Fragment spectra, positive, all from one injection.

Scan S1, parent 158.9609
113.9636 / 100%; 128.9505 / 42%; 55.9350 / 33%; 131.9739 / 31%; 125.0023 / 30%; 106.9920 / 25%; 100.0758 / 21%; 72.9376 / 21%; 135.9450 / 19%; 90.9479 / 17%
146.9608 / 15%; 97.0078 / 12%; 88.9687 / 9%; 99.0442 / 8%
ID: Reads as inorganic or metal-containing ion. tR 32 s.

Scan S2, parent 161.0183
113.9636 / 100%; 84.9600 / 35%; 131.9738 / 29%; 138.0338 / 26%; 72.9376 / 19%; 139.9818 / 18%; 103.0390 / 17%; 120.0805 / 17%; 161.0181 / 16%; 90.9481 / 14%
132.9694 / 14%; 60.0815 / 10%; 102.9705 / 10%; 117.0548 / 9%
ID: Reads as inorganic or metal-containing ion. tR 29 s.

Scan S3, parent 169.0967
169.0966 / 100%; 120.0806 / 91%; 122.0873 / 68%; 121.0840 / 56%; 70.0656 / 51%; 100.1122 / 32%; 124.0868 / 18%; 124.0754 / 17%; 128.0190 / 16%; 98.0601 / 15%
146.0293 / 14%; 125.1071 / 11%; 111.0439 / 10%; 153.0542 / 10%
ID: Composition C8H13N2O2+; not identified further. tR 29 s.

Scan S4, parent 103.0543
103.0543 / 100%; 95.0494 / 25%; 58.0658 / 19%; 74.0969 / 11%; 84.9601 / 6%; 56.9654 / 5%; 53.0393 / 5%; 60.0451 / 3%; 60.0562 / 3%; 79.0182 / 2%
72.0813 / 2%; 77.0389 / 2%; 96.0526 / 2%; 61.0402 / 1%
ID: Tentative composition C8H7+. This spectrum alone may not be enough to confirm it. tR 30 s.

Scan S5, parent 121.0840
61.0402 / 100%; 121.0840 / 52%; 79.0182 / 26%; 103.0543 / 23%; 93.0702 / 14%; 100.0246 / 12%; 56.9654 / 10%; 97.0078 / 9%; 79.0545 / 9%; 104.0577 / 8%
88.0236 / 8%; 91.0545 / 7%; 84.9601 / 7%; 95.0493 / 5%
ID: No confident formula. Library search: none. tR 33 s.

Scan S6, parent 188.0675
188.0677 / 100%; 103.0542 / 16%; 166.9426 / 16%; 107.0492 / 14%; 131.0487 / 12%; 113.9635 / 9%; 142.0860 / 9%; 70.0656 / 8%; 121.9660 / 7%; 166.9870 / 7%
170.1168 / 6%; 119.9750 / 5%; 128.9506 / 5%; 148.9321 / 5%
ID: Tentative composition C9H11NNaO2+. A better scan would help confirm this. tR 30 s.

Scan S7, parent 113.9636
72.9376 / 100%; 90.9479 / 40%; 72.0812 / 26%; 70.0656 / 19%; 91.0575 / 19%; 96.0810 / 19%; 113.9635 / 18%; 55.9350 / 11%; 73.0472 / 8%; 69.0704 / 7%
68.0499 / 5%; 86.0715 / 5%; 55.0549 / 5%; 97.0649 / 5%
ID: Likely iron adduct ion: FeC2H4NO+. tR 40 s.

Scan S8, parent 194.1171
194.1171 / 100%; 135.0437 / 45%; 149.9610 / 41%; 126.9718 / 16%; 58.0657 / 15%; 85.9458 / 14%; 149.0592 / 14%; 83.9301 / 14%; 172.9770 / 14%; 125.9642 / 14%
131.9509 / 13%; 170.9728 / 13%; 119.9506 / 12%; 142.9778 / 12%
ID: C11H16NO2+; most likely C11H15NO2 as [M+H]+. No structure assigned. tR 27 s.

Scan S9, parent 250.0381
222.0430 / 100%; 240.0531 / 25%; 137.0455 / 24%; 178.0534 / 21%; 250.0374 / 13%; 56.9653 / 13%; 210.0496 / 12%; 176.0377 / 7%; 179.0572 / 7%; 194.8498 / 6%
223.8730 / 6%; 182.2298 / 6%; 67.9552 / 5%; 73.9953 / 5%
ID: Likely calcium adduct ion: CaC10H12NO4+. tR 31 s.

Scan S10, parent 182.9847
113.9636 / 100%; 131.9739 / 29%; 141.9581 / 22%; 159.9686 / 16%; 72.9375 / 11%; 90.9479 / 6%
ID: Reads as inorganic or metal-containing ion. tR 42 s.

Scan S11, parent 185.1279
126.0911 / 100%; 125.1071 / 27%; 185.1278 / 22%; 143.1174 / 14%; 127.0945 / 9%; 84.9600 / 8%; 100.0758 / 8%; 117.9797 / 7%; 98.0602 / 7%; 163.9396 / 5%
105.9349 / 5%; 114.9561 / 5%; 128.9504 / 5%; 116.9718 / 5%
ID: [M+H]+ of C9H16N2O2; best candidate, uncertain: N-[3-(2-oxopyrrolidin-1-yl)propyl]acetamide, CC(=O)NCCCN1CCCC1=O. tR 39 s.
Peak assignments: m/z 98.0602 C5H8NO+ (loss of C4H9NO); m/z 100.0758 C5H10NO+ (loss of C4H7NO); m/z 125.1071 C7H13N2+ (loss of C2H4O2); m/z 126.0911 C7H12NO+ (loss of C2H5NO); m/z 143.1174 C7H15N2O+ (loss of C2H2O); m/z 185.1278 precursor
Chance of each structure for C9H16N2O2 [M+H]+: 0.51 N-[3-(2-oxopyrrolidin-1-yl)propyl]acetamide, CC(=O)NCCCN1CCCC1=O; 0.49 something else

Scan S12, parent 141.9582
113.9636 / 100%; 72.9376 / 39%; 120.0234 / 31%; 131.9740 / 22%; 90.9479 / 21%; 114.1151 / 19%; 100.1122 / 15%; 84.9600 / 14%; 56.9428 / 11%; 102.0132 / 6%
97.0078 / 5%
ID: Reads as inorganic or metal-containing ion. tR 33 s.

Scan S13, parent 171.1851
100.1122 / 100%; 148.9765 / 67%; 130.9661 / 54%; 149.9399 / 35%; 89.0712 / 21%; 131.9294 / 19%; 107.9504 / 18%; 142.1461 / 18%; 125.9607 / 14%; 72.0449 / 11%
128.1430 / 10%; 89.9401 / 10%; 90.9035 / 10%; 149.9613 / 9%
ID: C10H23N2+; most likely C10H22N2 as [M+H]+. No structure assigned. Much of the strong signal is not assigned to this ion. tR 35 s.

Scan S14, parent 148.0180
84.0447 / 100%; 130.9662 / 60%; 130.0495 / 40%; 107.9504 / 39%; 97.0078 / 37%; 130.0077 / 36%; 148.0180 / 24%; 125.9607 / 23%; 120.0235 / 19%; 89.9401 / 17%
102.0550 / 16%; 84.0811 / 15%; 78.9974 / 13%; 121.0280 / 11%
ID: Likely iron adduct ion: FeC4H12O2+. A better scan would help confirm this. tR 40 s.

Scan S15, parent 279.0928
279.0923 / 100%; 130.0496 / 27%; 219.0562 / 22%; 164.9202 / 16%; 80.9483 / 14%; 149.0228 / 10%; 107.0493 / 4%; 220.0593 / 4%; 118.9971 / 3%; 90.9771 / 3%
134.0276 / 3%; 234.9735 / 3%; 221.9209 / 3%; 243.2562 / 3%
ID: Tentative composition C18H16OP+. A better scan would help confirm this. tR 35 s.

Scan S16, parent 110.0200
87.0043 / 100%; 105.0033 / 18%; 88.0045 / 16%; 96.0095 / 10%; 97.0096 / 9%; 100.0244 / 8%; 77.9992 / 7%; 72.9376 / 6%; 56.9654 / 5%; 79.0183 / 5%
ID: Likely magnesium adduct ion: MgC2H4N3O+. tR 29 s.

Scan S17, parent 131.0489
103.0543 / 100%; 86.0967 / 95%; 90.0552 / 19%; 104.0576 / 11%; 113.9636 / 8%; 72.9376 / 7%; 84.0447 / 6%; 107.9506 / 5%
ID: Neutral losses: CO to 103.0543. By mass alone: 103.0543 C8H7+. No confident formula. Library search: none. tR 30 s.

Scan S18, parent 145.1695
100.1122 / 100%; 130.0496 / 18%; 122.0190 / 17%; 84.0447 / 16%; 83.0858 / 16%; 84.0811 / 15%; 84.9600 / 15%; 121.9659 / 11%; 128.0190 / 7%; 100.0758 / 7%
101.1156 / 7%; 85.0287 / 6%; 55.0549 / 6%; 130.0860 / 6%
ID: C8H21N2+; most likely C8H20N2 as [M+H]+. No structure assigned. Much of the strong signal is not assigned to this ion. tR 37 s.

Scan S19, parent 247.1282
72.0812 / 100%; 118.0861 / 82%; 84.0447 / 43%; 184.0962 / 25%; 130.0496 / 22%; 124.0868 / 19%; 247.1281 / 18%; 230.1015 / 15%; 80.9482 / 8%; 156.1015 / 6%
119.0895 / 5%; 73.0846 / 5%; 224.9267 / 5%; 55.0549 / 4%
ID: [M+H]+ of C10H18N2O5; best candidate, uncertain: gamma-glutamylvaline, CC(C)C(NC(=O)CCC(N)C(=O)O)C(=O)O. Class: Carboxylic acids and derivatives. tR 27 s.
Peak assignments: m/z 55.0549 C4H7+; m/z 72.0812 C4H10N+; m/z 84.0447 C4H6NO+; m/z 118.0861 C5H12NO2+; m/z 130.0496 C5H8NO3+; m/z 156.1015 C8H14NO2+ (loss of C2H5NO3); m/z 184.0962 C9H14NO3+ (loss of CH5NO2); m/z 230.1015 C10H16NO5+ (loss of NH3); m/z 247.1281 precursor
Chance of each structure for C10H18N2O5 [M+H]+: 0.70 gamma-glutamylvaline, CC(C)C(NC(=O)CCC(N)C(=O)O)C(=O)O; 0.04 2-amino-5-[[(1S)-1-carboxybutyl]amino]-5-oxopentanoic acid, CCCC(NC(=O)CCC(N)C(=O)O)C(=O)O; 0.26 something else

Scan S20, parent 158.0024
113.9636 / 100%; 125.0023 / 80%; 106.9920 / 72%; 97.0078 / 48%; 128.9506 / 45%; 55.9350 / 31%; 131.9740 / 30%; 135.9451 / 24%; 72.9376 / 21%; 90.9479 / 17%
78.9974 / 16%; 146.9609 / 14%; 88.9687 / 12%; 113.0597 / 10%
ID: Reads as inorganic or metal-containing ion. A better scan would help confirm this. tR 25 s.

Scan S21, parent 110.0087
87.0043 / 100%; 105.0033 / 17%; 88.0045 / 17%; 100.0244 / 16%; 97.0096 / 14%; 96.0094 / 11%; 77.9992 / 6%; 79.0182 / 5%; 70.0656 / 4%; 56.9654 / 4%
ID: Likely magnesium adduct ion: MgC3H4NO2+. tR 37 s.

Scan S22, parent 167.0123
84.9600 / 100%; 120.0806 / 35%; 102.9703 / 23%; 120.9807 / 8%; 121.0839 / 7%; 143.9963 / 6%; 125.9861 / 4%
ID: Likely calcium adduct ion: CaC5H7N2O2+. tR 38 s.

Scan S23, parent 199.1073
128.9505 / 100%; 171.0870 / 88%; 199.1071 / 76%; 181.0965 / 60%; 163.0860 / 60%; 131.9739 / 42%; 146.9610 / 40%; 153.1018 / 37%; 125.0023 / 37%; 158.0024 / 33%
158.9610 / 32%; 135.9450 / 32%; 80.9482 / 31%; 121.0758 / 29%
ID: C9H15N2O3+; most likely C9H14N2O3 as [M+H]+. No structure assigned. Much of the strong signal is not assigned to this ion. tR 26 s.

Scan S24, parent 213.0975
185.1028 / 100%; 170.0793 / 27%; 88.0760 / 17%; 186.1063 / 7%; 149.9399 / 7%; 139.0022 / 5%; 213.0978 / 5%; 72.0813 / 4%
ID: [M+H]+ of C8H12N4O3; best candidate, uncertain: CN(C=O)c1c(N)n(C)c(=O)n(C)c1=O. tR 36 s.
Peak assignments: m/z 72.0813 C4H10N+; m/z 88.0760 C4H10NO+; m/z 170.0793 C6H10N4O2+•; m/z 185.1028 C7H13N4O2+ (loss of CO); m/z 213.0978 precursor
Chance of each structure for C8H12N4O3 [M+H]+: 0.66 CN(C=O)c1c(N)n(C)c(=O)n(C)c1=O; 0.34 something else

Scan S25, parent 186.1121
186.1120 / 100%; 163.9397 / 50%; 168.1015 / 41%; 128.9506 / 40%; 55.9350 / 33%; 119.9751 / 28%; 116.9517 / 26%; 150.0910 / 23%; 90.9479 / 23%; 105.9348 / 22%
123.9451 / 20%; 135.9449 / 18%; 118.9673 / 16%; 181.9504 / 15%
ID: Composition C9H16NO3+; not identified further. A better scan would help confirm this. Much of the strong signal is not assigned to this ion. tR 27 s.

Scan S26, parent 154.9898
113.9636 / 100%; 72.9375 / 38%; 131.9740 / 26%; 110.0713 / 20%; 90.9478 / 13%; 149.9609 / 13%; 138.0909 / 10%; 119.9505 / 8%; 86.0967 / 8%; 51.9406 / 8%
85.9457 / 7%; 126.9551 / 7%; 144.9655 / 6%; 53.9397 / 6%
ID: Reads as inorganic or metal-containing ion. tR 39 s.

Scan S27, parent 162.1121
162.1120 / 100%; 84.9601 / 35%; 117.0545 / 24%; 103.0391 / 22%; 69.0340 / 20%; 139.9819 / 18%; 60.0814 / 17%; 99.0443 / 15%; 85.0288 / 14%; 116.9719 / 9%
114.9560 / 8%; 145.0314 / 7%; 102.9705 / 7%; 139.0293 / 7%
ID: Composition C7H16NO3+; not identified further. tR 26 s.
Peak assignments: m/z 60.0814 C3H10N+; m/z 69.0340 C4H5O+ (loss of C3H11NO2); m/z 85.0288 C4H5O2+ (loss of C3H11NO); m/z 99.0443 C5H7O2+ (loss of C2H9NO); m/z 103.0391 C4H7O3+ (loss of C3H9N); m/z 117.0545 C5H9O3+ (loss of C2H7N); m/z 162.1120 precursor

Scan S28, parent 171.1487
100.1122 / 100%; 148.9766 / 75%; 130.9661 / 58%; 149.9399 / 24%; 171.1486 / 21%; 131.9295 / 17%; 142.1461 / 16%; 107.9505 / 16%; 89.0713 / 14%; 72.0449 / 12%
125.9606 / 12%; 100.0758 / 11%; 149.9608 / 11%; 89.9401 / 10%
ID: C9H19N2O+; most likely C9H18N2O as [M+H]+. No structure assigned. Much of the strong signal is not assigned to this ion. tR 35 s.

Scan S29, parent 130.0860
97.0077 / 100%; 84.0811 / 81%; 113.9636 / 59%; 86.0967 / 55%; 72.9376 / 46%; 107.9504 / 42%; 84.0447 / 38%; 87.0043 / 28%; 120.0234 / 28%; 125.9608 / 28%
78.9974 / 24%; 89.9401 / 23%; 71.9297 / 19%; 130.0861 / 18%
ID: C6H12NO2+; most likely C6H11NO2 as [M+H]+. No structure assigned. Much of the strong signal is not assigned to this ion. tR 41 s.

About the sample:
Organism: Homo sapiens
Instrument: Q Exactive
Study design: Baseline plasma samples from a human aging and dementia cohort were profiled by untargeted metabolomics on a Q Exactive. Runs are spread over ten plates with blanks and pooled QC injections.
This injection: material: blood plasma
Study: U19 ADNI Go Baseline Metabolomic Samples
